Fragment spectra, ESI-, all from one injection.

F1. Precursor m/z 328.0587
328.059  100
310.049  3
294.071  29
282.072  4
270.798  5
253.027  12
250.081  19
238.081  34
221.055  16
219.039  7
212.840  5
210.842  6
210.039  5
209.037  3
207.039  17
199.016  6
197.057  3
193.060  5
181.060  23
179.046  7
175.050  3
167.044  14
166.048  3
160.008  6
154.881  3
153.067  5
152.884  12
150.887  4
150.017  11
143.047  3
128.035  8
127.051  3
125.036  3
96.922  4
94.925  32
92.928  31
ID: Precursor loses C2H5NO2 to 253.027.

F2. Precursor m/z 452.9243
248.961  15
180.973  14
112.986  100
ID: Likely inorganic or metal-containing ion. (p = 0.80).

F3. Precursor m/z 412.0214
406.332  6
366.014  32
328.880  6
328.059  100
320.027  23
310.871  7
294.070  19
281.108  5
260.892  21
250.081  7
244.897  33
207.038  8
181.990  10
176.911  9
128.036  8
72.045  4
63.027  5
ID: Precursor loses CH2O2 to 366.014.

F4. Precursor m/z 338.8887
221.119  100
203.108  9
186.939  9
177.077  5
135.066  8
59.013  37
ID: Unassigned.

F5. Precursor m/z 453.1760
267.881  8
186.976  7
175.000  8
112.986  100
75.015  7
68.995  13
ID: Tentative composition C20H30NaO10-. This ion alone may not settle the call. (p = 0.72).
Fragment ions: 175.000 C7H4NaO4- | 112.986 C2H2NaO4- | 68.995 CH2NaO2-

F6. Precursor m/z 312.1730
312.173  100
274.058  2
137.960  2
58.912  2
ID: Tentative composition C18H22N3O2-.

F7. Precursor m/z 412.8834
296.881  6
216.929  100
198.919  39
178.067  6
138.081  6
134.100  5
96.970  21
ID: Likely inorganic or metal-containing ion. (p = 0.80).

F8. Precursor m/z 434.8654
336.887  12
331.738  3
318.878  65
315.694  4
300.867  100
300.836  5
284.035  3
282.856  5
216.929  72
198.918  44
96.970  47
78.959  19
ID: Likely inorganic or metal-containing ion. (p = 0.80).

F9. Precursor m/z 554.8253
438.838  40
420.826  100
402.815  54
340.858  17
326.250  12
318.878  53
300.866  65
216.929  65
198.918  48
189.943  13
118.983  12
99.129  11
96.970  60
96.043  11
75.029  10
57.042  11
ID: Likely inorganic or metal-containing ion. (p = 0.80).

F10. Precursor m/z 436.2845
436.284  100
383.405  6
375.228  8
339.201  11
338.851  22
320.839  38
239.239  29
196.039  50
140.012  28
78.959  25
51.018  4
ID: Likely the lipid LPE O-16:1 (C21H44NO6P, [M-H]-). (p = 0.86).
Fragment ions: 436.284 C21H43NO6P- (precursor) | 239.239 C16H31O- | 196.039 C5H11NO5P- | 140.012 C2H7NO4P- | 78.959 O3P-

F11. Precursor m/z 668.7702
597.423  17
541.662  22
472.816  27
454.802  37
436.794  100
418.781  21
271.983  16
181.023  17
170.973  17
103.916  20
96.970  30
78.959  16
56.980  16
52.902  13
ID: Likely inorganic or metal-containing ion. (p = 0.80).

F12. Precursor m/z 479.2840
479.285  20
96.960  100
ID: Ranked ion formulas (unconfirmed): C27H43O5S- 0.09.

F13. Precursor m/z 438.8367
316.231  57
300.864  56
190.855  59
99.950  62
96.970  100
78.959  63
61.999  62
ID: Likely inorganic or metal-containing ion. (p = 0.65).

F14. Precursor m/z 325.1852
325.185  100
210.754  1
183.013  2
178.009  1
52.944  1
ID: Tentative composition C18H29O3S-.

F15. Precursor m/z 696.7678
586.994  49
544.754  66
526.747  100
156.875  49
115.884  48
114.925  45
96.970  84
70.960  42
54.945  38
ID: Likely inorganic or metal-containing ion. (p = 0.65).

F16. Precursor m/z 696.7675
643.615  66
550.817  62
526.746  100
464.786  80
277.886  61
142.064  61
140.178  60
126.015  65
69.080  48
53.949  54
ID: Likely inorganic or metal-containing ion. (p = 0.65).

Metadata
Organism: Homo sapiens
Instrument: Thermo Q Exactive Orbitrap
Extract: butanol-methanol (1:1)
Strain: LNCaP AI
Method: negative polarity, reversed-phase C18
Material: LNCaP AI cells
Sample: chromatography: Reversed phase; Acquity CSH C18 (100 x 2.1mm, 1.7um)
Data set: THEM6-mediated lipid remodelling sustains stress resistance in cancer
